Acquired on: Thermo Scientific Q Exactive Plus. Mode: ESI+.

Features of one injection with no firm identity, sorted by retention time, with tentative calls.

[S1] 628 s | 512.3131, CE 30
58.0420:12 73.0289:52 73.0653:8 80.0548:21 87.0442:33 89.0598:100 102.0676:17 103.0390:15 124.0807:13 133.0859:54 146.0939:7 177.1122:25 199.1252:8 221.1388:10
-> Small ions: 103.0390 C4H7O3+, 89.0598 C4H9O2+, 87.0442 C4H7O2+, 73.0653 C4H9O+, 73.0289 C3H5O2+. Commonly read as 89.0598 (polyethylene glycol unit), though other structures fit. The spectrum may be mixed.

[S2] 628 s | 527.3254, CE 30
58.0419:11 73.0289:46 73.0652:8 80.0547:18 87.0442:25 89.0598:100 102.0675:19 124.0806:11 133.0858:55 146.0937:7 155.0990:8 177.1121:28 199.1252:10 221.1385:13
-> Ranked ion formulas (unconfirmed): C27H48N2O6P+ (score 0.40, explains 88%). Small ions: 89.0598 C4H9O2+, 87.0442 C4H7O2+, 73.0652 C4H9O+, 73.0289 C3H5O2+. Commonly read as 89.0598 (polyethylene glycol unit), though other structures fit. The spectrum may be mixed.

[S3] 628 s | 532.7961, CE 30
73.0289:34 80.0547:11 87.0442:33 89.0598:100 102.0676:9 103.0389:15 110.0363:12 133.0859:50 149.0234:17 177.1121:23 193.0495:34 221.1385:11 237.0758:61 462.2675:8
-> Small ions: 103.0389 C4H7O3+, 89.0598 C4H9O2+, 87.0442 C4H7O2+, 73.0289 C3H5O2+. Commonly read as 89.0598 (polyethylene glycol unit), though other structures fit. The spectrum may be mixed.

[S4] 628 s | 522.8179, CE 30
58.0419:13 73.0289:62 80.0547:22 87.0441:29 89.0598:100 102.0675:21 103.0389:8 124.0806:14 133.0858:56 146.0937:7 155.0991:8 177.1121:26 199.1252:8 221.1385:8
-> Small ions: 103.0389 C4H7O3+, 89.0598 C4H9O2+, 87.0441 C4H7O2+, 73.0289 C3H5O2+. Commonly read as 89.0598 (polyethylene glycol unit), though other structures fit. The spectrum may be mixed.

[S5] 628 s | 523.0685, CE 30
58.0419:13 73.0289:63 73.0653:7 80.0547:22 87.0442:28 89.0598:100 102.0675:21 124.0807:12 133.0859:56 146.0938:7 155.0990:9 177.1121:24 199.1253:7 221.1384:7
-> Ranked ion formulas (unconfirmed): C15H24O18P+ (score 0.28, explains 87%). Small ions: 89.0598 C4H9O2+, 87.0442 C4H7O2+, 73.0653 C4H9O+, 73.0289 C3H5O2+. Commonly read as 89.0598 (polyethylene glycol unit), though other structures fit. The spectrum may be mixed.

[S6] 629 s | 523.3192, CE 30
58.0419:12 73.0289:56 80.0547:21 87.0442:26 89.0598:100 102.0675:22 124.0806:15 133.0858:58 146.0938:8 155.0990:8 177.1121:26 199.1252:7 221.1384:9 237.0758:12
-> Ranked ion formulas (unconfirmed): C29H48O6P+ (score 0.42, explains 87%). Small ions: 89.0598 C4H9O2+, 87.0442 C4H7O2+, 73.0289 C3H5O2+. Commonly read as 89.0598 (polyethylene glycol unit), though other structures fit. The spectrum may be mixed.

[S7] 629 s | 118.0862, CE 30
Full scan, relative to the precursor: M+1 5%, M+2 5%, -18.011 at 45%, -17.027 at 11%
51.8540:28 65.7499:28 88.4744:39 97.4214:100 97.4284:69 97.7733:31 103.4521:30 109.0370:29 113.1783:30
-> Composition C5H12NO2+; not identified further. This scan alone may not settle the call. Some main peaks are unassigned, so the spectrum may be mixed.

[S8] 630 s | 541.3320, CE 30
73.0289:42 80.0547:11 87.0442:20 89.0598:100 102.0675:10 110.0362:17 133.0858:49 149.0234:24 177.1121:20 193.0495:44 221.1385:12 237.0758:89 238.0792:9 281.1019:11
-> Small ions: 89.0598 C4H9O2+, 87.0442 C4H7O2+, 73.0289 C3H5O2+. Commonly read as 89.0598 (polyethylene glycol unit), though other structures fit. The spectrum may be mixed.

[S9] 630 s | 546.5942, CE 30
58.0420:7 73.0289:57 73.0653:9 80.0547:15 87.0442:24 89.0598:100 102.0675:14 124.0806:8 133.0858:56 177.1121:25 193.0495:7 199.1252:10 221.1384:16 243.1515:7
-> Small ions: 89.0598 C4H9O2+, 87.0442 C4H7O2+, 73.0653 C4H9O+, 73.0289 C3H5O2+. Commonly read as 89.0598 (polyethylene glycol unit), though other structures fit. The spectrum may be mixed.

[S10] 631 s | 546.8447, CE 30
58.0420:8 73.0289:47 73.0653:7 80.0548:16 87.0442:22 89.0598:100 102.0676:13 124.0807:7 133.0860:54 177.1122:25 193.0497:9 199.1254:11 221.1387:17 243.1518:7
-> Small ions: 89.0598 C4H9O2+, 87.0442 C4H7O2+, 73.0653 C4H9O+, 73.0289 C3H5O2+. Commonly read as 89.0598 (polyethylene glycol unit), though other structures fit. The spectrum may be mixed.

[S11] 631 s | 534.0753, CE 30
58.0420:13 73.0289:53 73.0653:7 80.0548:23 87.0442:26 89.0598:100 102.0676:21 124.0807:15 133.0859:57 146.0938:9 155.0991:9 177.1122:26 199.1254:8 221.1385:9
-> Small ions: 89.0598 C4H9O2+, 87.0442 C4H7O2+, 73.0653 C4H9O+, 73.0289 C3H5O2+. Commonly read as 89.0598 (polyethylene glycol unit), though other structures fit. The spectrum may be mixed.

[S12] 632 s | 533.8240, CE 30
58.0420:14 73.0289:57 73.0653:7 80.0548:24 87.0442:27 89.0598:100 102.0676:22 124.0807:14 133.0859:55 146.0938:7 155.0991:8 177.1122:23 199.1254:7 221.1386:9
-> Small ions: 89.0598 C4H9O2+, 87.0442 C4H7O2+, 73.0653 C4H9O+, 73.0289 C3H5O2+. Commonly read as 89.0598 (polyethylene glycol unit), though other structures fit. The spectrum may be mixed.

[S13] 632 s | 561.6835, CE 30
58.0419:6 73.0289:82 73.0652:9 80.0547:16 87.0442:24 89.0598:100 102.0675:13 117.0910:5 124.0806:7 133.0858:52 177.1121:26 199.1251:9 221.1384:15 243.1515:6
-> Small ions: 89.0598 C4H9O2+, 87.0442 C4H7O2+, 73.0652 C4H9O+, 73.0289 C3H5O2+. Commonly read as 89.0598 (polyethylene glycol unit), though other structures fit. The spectrum may be mixed.

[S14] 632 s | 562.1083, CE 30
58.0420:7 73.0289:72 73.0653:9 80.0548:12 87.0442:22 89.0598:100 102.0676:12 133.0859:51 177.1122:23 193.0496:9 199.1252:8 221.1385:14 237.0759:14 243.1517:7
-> Likely multiply charged ion. Another ion of the same compound would help confirm this. The spectrum may be mixed.

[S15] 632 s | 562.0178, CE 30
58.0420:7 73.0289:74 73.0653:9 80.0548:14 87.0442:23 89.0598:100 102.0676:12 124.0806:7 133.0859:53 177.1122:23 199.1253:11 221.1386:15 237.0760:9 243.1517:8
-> Small ions: 89.0598 C4H9O2+, 87.0442 C4H7O2+, 73.0653 C4H9O+, 73.0289 C3H5O2+. Commonly read as 89.0598 (polyethylene glycol unit), though other structures fit. The spectrum may be mixed.

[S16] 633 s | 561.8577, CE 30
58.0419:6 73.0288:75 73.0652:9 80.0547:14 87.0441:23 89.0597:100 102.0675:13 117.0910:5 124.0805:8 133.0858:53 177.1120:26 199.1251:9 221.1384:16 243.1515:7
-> Likely multiply charged ion. Another ion of the same compound would help confirm this. The spectrum may be mixed.

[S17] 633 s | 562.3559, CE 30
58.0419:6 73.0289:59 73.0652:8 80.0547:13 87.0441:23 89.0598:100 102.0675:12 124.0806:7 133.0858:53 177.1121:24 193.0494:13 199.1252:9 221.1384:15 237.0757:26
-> Small ions: 89.0598 C4H9O2+, 87.0441 C4H7O2+, 73.0652 C4H9O+, 73.0289 C3H5O2+. Commonly read as 89.0598 (polyethylene glycol unit), though other structures fit. The spectrum may be mixed.

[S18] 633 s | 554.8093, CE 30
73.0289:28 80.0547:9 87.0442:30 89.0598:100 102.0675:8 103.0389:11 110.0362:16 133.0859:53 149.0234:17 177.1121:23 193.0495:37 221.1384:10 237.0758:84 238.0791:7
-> Small ions: 103.0389 C4H7O3+, 89.0598 C4H9O2+, 87.0442 C4H7O2+, 73.0289 C3H5O2+. Commonly read as 89.0598 (polyethylene glycol unit), though other structures fit. The spectrum may be mixed.

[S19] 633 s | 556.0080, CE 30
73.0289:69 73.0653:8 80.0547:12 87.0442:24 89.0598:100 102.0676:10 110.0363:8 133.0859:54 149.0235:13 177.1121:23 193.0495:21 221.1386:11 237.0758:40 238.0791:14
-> Small ions: 89.0598 C4H9O2+, 87.0442 C4H7O2+, 73.0653 C4H9O+, 73.0289 C3H5O2+. Commonly read as 89.0598 (polyethylene glycol unit), though other structures fit. The spectrum may be mixed.

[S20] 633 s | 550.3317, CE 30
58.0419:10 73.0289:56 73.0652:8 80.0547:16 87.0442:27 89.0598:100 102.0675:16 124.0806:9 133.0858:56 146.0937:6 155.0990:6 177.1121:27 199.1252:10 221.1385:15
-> Small ions: 89.0598 C4H9O2+, 87.0442 C4H7O2+, 73.0652 C4H9O+, 73.0289 C3H5O2+. Commonly read as 89.0598 (polyethylene glycol unit), though other structures fit. The spectrum may be mixed.

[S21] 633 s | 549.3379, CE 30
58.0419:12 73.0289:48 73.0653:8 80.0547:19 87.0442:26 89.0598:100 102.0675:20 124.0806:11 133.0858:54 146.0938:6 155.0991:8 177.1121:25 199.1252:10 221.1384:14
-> Small ions: 89.0598 C4H9O2+, 87.0442 C4H7O2+, 73.0653 C4H9O+, 73.0289 C3H5O2+. Commonly read as 89.0598 (polyethylene glycol unit), though other structures fit. The spectrum may be mixed.

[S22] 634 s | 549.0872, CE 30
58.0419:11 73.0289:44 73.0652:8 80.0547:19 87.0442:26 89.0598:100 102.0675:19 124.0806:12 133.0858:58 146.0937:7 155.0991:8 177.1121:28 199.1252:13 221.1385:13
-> Ranked ion formulas (unconfirmed): C16H27N2O15P2+ (score 0.11, explains 87%). Small ions: 89.0598 C4H9O2+, 87.0442 C4H7O2+, 73.0652 C4H9O+, 73.0289 C3H5O2+. Commonly read as 89.0598 (polyethylene glycol unit), though other structures fit. The spectrum may be mixed.

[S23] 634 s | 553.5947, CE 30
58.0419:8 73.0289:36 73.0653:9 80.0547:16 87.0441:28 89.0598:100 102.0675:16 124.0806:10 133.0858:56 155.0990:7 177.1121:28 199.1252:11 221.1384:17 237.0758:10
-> Small ions: 89.0598 C4H9O2+, 87.0441 C4H7O2+, 73.0653 C4H9O+, 73.0289 C3H5O2+. Commonly read as 89.0598 (polyethylene glycol unit), though other structures fit. The spectrum may be mixed.

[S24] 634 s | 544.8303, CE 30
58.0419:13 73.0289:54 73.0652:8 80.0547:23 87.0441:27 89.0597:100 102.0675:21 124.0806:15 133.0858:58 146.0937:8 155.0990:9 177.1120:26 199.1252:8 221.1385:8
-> Small ions: 89.0597 C4H9O2+, 87.0441 C4H7O2+, 73.0652 C4H9O+, 73.0289 C3H5O2+. Commonly read as 89.0597 (polyethylene glycol unit), though other structures fit. The spectrum may be mixed.

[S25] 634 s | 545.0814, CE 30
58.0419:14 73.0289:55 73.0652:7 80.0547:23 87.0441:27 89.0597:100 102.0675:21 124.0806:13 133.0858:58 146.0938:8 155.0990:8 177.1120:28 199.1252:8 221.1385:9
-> Small ions: 89.0597 C4H9O2+, 87.0441 C4H7O2+, 73.0652 C4H9O+, 73.0289 C3H5O2+. Commonly read as 89.0597 (polyethylene glycol unit), though other structures fit. The spectrum may be mixed.

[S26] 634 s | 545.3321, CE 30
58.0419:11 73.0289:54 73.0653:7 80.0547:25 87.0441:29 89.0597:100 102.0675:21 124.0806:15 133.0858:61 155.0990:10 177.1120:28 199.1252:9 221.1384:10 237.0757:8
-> Small ions: 89.0597 C4H9O2+, 87.0441 C4H7O2+, 73.0653 C4H9O+, 73.0289 C3H5O2+. Commonly read as 89.0597 (polyethylene glycol unit), though other structures fit. The spectrum may be mixed.

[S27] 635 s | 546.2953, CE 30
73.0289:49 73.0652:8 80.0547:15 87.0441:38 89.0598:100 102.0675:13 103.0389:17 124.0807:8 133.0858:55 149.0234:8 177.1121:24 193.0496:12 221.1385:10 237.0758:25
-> Small ions: 103.0389 C4H7O3+, 89.0598 C4H9O2+, 87.0441 C4H7O2+, 73.0652 C4H9O+, 73.0289 C3H5O2+. Commonly read as 89.0598 (polyethylene glycol unit), though other structures fit. The spectrum may be mixed.

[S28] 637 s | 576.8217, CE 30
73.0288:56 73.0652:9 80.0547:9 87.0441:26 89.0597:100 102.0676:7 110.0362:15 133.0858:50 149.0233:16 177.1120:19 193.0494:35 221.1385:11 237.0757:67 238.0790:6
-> Small ions: 89.0597 C4H9O2+, 87.0441 C4H7O2+, 73.0652 C4H9O+, 73.0288 C3H5O2+. Commonly read as 89.0597 (polyethylene glycol unit), though other structures fit. The spectrum may be mixed.

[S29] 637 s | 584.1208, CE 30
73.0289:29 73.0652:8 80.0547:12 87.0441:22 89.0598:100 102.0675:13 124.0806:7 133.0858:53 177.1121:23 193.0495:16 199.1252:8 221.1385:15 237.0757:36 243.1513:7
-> Ranked ion formulas (unconfirmed): C17H31NO19P+ (score 0.12, explains 92%). Small ions: 89.0598 C4H9O2+, 87.0441 C4H7O2+, 73.0652 C4H9O+, 73.0289 C3H5O2+. Commonly read as 89.0598 (polyethylene glycol unit), though other structures fit. The spectrum may be mixed.
